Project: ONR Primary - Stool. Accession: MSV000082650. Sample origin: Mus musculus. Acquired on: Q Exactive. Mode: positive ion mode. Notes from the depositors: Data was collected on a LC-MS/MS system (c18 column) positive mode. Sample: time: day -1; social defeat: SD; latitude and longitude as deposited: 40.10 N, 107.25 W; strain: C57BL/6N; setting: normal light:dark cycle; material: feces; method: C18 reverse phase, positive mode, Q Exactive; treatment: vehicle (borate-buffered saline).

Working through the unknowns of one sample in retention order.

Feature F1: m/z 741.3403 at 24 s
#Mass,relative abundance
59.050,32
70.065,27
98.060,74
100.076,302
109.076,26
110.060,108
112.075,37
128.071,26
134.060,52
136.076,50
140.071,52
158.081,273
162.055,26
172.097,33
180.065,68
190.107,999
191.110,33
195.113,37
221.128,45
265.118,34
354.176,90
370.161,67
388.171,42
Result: Fragments with one fitting formula: 158.081 C7H12NO3+, 140.071 C7H10NO2+, 136.076 C8H10NO+, 110.060 C6H8NO+, 100.076 C5H10NO+, 98.060 C5H8NO+. Tentative formulas, best first: C39H53N2O10S+, score 0.18. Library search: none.

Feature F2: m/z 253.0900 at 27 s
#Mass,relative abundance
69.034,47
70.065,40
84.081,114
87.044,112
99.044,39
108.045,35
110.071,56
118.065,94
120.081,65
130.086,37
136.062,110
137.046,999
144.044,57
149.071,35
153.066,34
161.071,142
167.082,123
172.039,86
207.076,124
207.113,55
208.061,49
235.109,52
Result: Ion C10H13N4O4+, likely [M+H]+ of C10H12N4O4; structure open. Confidence 0.72.
Assigned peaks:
  69.034 C4H5O+
  70.065 C4H8N+
  84.081 C5H10N+
  87.044 C4H7O2+
  110.071 C5H8N3+
  118.065 C8H8N+
  120.081 C8H10N+
  137.046 C5H5N4O+
  144.044 C9H6NO+
  161.071 C9H9N2O+ (CH4N2O3 lost)
  167.082 C8H11N2O2+ (C2H2N2O2 lost)
Candidates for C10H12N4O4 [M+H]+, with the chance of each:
  Deoxyinosine, O=c1[nH]cnc2c1ncn2C1CC(O)C(CO)O1: 19%
  O=c1[nH]cnc2c1ncn2C1OC(CO)CC1O: 3%
  none of these: 78%

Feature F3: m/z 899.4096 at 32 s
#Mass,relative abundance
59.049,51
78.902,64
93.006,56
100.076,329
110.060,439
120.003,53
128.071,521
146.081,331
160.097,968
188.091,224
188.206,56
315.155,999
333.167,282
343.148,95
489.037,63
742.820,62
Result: Fragments with one fitting formula: 160.097 C7H14NO3+, 146.081 C6H12NO3+, 128.071 C6H10NO2+, 110.060 C6H8NO+, 100.076 C5H10NO+, 59.049 C3H7O+. No formula scored well. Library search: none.

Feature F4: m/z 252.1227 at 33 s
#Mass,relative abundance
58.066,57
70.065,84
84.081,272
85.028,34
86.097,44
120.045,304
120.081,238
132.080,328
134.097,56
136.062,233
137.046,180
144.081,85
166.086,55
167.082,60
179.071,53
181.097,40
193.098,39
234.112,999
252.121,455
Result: Ion C13H18NO4+, likely [M+H]+ of C13H17NO4; structure open. Confidence 0.79.
Assigned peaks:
  58.066 C3H8N+
  70.065 C4H8N+
  84.081 C5H10N+
  86.097 C5H12N+
  120.045 C7H6NO+
  120.081 C8H10N+
  132.080 C9H10N+
  134.097 C9H12N+
  144.081 C10H10N+
  166.086 C9H12NO2+ (C4H6O2 lost)
  179.071 C10H11O3+ (C3H7NO lost)
  234.112 C13H16NO3+ (H2O lost)
  252.121 C13H18NO4+ precursor

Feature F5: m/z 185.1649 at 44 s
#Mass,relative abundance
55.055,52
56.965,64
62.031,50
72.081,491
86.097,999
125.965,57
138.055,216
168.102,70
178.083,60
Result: Composition C10H21N2O+; not identified further. Class: Carboxylic acids and derivatives. This scan alone may not settle the call. Confidence 0.97.
Assigned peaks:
  55.055 C4H7+
  72.081 C4H10N+
  86.097 C5H12N+ (C5H9NO lost)

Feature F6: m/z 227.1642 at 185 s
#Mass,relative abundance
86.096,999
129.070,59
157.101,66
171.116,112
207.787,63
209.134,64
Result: No formula scored well. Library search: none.

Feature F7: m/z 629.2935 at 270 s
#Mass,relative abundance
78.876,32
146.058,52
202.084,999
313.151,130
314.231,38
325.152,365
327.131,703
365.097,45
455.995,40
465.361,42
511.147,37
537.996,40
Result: Ion C33H42N4NaO7+, likely [M+Na]+ of C33H42N4O7; structure open. Class: Tetrapyrroles and derivatives. This scan alone may not settle the call. Confidence 0.77.
Assigned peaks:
  146.058 C7H9NNaO+
  202.084 C10H13NNaO2+
  313.151 C13H21N4O5+
  327.131 C16H20N2NaO4+

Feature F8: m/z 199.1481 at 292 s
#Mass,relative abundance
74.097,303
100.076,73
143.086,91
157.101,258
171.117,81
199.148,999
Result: Composition C15H19+; not identified further. Confidence 1.00.
Assigned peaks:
  143.086 C11H11+ (C4H8 lost)
  157.101 C12H13+ (C3H6 lost)
  171.117 C13H15+ (C2H4 lost)
  199.148 C15H19+ precursor

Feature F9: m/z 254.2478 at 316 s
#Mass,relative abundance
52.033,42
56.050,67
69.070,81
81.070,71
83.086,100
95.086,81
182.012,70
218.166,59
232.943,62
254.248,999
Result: Ion C16H32NO+, likely [M+H]+ of C16H31NO; structure open. Confidence 0.85.
Assigned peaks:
  56.050 C3H6N+
  69.070 C5H9+
  81.070 C6H9+
  83.086 C6H11+
  95.086 C7H11+
  254.248 C16H32NO+ precursor

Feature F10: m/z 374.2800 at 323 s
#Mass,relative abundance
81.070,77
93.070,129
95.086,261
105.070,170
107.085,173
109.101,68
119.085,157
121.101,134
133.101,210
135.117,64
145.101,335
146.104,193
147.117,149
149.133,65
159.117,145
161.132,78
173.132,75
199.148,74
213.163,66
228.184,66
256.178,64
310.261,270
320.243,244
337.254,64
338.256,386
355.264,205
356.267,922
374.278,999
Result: Fragments with one fitting formula: 173.132 C13H17+, 161.132 C12H17+, 159.117 C12H15+, 149.133 C11H17+, 147.117 C11H15+, 145.101 C11H13+, 135.117 C10H15+, 133.101 C10H13+, 121.101 C9H13+, 119.085 C9H11+, 109.101 C8H13+, 107.085 C8H11+, 105.070 C8H9+, 95.086 C7H11+, 93.070 C7H9+, 81.070 C6H9+. No formula scored well. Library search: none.

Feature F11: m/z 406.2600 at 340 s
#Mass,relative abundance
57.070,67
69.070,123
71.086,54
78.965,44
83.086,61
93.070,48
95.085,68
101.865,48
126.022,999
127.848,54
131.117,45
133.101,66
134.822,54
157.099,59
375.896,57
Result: Fragments with one fitting formula: 133.101 C10H13+, 95.085 C7H11+, 83.086 C6H11+, 71.086 C5H11+, 69.070 C5H9+, 57.070 C4H9+. No formula scored well. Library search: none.

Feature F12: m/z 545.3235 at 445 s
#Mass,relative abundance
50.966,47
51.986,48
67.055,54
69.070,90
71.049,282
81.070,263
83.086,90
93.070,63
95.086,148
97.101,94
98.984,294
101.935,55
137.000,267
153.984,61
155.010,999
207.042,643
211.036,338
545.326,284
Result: Tentative formulas, best first: C28H50O8P+, score 0.54; C33H46NaO5+, score 0.09. The first would be C28H49O8P as [M+H]+. If C28H50O8P+: fragment formulas: 211.036 C6H12O6P+, 207.042 C7H12O5P+, 155.010 C3H8O5P+, 137.000 C3H6O4P+, 98.984 H4O4P+, 97.101 C7H13+, 95.086 C7H11+, 93.070 C7H9+, 83.086 C6H11+, 81.070 C6H9+, 71.049 C4H7O+, 69.070 C5H9+, 67.055 C5H7+. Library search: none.

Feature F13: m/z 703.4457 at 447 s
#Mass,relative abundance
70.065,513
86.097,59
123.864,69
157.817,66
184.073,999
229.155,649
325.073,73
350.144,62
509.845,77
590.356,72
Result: Fragments with one fitting formula: 86.097 C5H12N+, 70.065 C4H8N+. Commonly read as 70.065 (proline immonium), though other structures fit. Tentative formulas, best first: C46H59N2O4+, score 0.17. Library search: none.
